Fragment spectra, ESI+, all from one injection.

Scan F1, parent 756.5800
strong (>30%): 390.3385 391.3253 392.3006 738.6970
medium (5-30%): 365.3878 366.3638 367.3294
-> Ion formula probably C43H81NO7P+. What was isolated is the M+2 isotope of that ion. Eluted at 59.3 min.

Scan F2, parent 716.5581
strong (>30%): 378.2931
medium (5-30%): 339.3263 [C22H43O2+] 378.9864 698.6732
weak (<5%): 390.3119 [C21H45NO3P+] 575.5806
-> Ion C40H79NO7P+, likely [M+H]+ of C40H78NO7P; structure open. Likely class: Glycerophospholipids. This scan alone may not settle the call. Eluted at 59.4 min.

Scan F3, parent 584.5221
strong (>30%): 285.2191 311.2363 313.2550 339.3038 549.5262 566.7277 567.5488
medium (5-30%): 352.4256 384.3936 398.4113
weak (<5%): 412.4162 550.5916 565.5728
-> The ion is C35H70NO5+. This scan alone may not settle the call. Much of the strong signal is not assigned to this ion. Eluted at 59.5 min.

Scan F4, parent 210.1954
strong (>30%): 138.1275 [C9H16N+ (loss of C3H8N2)] 153.1385 [C9H17N2+ (loss of C3H7N)]
medium (5-30%): 98.0964 [C6H12N+] 113.1072 [C6H13N2+ (loss of C6H11N)] 148.1119 164.1066 193.1697 [C12H21N2+ (loss of NH3)] 210.1948 [C12H24N3+ (precursor)]
weak (<5%): 96.0807 [C6H10N+] 150.1276 [C10H16N+ (loss of C2H8N2)]
-> Ion C12H24N3+, likely [M+H]+ of C12H23N3; structure open. Eluted at 59.5 min.

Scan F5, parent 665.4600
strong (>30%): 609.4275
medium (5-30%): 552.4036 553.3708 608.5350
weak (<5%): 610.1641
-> Ion formula probably C42H64O4P+. What was isolated is the M+2 isotope of that ion. Eluted at 59.6 min.

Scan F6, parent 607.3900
strong (>30%): 495.2654 [C30H40O4P+] 551.3282 [C34H48O4P+ (loss of C4H8)]
medium (5-30%): 95.0855 [C7H11+] 439.2032 [C26H32O4P+] 607.3898 [C38H56O4P+ (precursor)]
weak (<5%): 97.1011 [C7H13+] 109.1012 [C8H13+] 266.2556
-> Ion C38H56O4P+, likely [M+H]+ of C38H55O4P; structure open. Eluted at 59.7 min.
Structure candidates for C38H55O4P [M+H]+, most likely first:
CC(C)(C)c1ccc(OP(=O)(Oc2ccc(C(C)(C)C)cc2C(C)(C)C)Oc2ccc(C(C)(C)C)cc2C(C)(C)C)cc1 (in silico), p=0.15
(2-tert-butylphenyl) bis(2,4-ditert-butylphenyl) phosphate, CC(C)(C)c1ccc(OP(=O)(Oc2ccccc2C(C)(C)C)Oc2ccc(C(C)(C)C)cc2C(C)(C)C)c(C(C)(C)C)c1, p=0.06
none of these, p=0.79

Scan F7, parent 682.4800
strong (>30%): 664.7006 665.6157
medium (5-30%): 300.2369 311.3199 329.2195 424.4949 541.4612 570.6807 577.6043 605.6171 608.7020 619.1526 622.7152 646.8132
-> Ion formula probably C38H69NO7P+. Much of the strong signal is not assigned to this ion. Eluted at 59.7 min.

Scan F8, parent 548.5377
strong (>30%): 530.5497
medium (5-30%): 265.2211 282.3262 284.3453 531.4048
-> The ion is C36H70NO2+. This scan alone may not settle the call. Much of the strong signal is not assigned to this ion. Eluted at 59.7 min.

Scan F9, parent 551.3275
strong (>30%): 439.2028 [C26H32O4P+] 495.2648 [C30H40O4P+ (loss of C4H8)]
medium (5-30%): 383.1401 [C22H24O4P+]
-> Tentatively bis(2,4-ditert-butylphenyl) phenyl phosphate, CC(C)(C)c1ccc(OP(=O)(Oc2ccccc2)Oc2ccc(C(C)(C)C)cc2C(C)(C)C)c(C(C)(C)C)c1 or a related isomer (C34H47O4P, [M+H]+). Likely class: Organic phosphoric acids and derivatives. Eluted at 59.8 min.
Structure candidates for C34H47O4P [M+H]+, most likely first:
bis(2,4-ditert-butylphenyl) phenyl phosphate, CC(C)(C)c1ccc(OP(=O)(Oc2ccccc2)Oc2ccc(C(C)(C)C)cc2C(C)(C)C)c(C(C)(C)C)c1, p=0.40
none of these, p=0.60

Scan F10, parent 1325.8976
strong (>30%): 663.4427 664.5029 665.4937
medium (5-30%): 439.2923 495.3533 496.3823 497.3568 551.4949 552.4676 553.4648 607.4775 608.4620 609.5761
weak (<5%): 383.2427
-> Ion formula probably C84H127O8P2+. Another ion of the same compound would help confirm this. Much of the strong signal is not assigned to this ion. Eluted at 59.8 min.

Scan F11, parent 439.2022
strong (>30%): 327.0782 [C18H16O4P+] 383.1408 [C22H24O4P+ (loss of C4H8)] 439.2035 [C26H32O4P+ (precursor)]
medium (5-30%): 328.0819 384.1442
-> Ion C26H32O4P+, likely [M+H]+ of C26H31O4P; structure open. Eluted at 59.8 min.
Structure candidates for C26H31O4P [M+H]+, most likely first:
bis(4-tert-butylphenyl) phenyl phosphate, CC(C)(C)c1ccc(OP(=O)(Oc2ccccc2)Oc2ccc(C(C)(C)C)cc2)cc1, p=0.30
bis(2-tert-butylphenyl) phenyl phosphate, CC(C)(C)c1ccccc1OP(=O)(Oc1ccccc1)Oc1ccccc1C(C)(C)C, p=0.12
(2,4-ditert-butylphenyl) diphenyl phosphate, CC(C)(C)c1ccc(OP(=O)(Oc2ccccc2)Oc2ccccc2)c(C(C)(C)C)c1, p=0.03
none of these, p=0.55

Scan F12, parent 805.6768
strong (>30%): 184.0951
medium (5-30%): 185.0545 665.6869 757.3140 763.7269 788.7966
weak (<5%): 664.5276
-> Ion formula probably C45H94N2O7P+. This scan alone may not settle the call. Eluted at 60.0 min.

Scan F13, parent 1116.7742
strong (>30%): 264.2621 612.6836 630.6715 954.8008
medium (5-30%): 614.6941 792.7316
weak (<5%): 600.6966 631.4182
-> Ion formula probably C60H110NO17+. This scan alone may not settle the call. Eluted at 60.0 min.

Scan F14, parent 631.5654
strong (>30%): 95.0854 [C7H11+] 109.1010 [C8H13+]
medium (5-30%): 93.0698 [C7H9+] 97.1011 [C7H13+] 107.0854 [C8H11+] 111.1167 [C8H15+] 121.1010 [C9H13+] 123.1165 [C9H15+] 133.1009 [C10H13+] 135.1166 [C10H15+] 137.1321 [C10H17+] 149.1322 [C11H17+] 264.2680 265.2712
-> Ion formula probably C41H75O4+. This scan alone may not settle the call. Eluted at 60.2 min.

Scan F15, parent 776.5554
strong (>30%): 120.9661 164.0081 [C2H8NNaO4P+] 184.0731 279.2681 [C19H35O+] 493.2685 [C25H43NaO6P+] 635.5359 [C41H72NaO3+] 733.5134 [C41H75NaO7P+ (loss of C2H5N)]
medium (5-30%): 95.0855 [C7H11+] 121.1011 [C9H13+] 135.1168 [C10H15+] 145.9976 [C2H6NNaO3P+] 185.0767 417.2372 [C19H39NaO6P+] 613.5551
-> Ion formula probably C43H80NNaO7P+. Eluted at 60.2 min.

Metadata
Organism or sample type: Homo sapiens
Acquired on: LTQ Orbitrap Velos
Time: 0 h
Material: primary human airway epithelial cells
Treatment: icMERS-CoV infection
Extract: MPLEx chloroform/methanol, organic phase
Method: lipidomics, positive mode, LTQ Orbitrap Velos, HSS T3 column
Project: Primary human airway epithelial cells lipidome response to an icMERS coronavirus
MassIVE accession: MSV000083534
